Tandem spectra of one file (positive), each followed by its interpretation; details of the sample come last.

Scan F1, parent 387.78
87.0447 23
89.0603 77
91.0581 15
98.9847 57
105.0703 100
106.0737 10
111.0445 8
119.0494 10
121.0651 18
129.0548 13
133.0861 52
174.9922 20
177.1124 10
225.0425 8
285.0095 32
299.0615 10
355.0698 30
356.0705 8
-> Fragments with one fitting formula: 129.0548 C6H9O3+, 121.0651 C8H9O+, 111.0445 C6H7O2+, 105.0703 C8H9+, 89.0603 C4H9O2+, 87.0447 C4H7O2+. Commonly read as 89.0603 (polyethylene glycol unit), though other structures fit. No confident formula. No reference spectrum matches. tR 1280 s.

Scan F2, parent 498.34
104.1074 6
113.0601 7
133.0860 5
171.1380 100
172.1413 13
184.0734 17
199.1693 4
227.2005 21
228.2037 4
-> Fragments with one fitting formula: 113.0601 C6H9O2+, 104.1074 C5H14NO+. No confident formula. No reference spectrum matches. tR 1279 s.

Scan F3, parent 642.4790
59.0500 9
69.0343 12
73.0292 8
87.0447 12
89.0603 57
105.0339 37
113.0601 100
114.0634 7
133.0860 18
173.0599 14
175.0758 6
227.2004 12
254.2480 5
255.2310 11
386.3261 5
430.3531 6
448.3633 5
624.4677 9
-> Fragments with one fitting formula: 113.0601 C6H9O2+, 89.0603 C4H9O2+, 87.0447 C4H7O2+, 73.0292 C3H5O2+, 69.0343 C4H5O+, 59.0500 C3H7O+. Commonly read as 89.0603 (polyethylene glycol unit), though other structures fit. No confident formula. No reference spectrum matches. tR 1279 s.

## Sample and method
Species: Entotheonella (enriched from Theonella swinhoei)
Instrument: Q Exactive
Study design: Extracts of the marine sponge Theonella swinhoei (yellow chemotype) were compared with extracts of Entotheonella-enriched cell fractions obtained by differential centrifugation. The aim was to show which sponge natural products are associated with the Entotheonella symbiont.
Data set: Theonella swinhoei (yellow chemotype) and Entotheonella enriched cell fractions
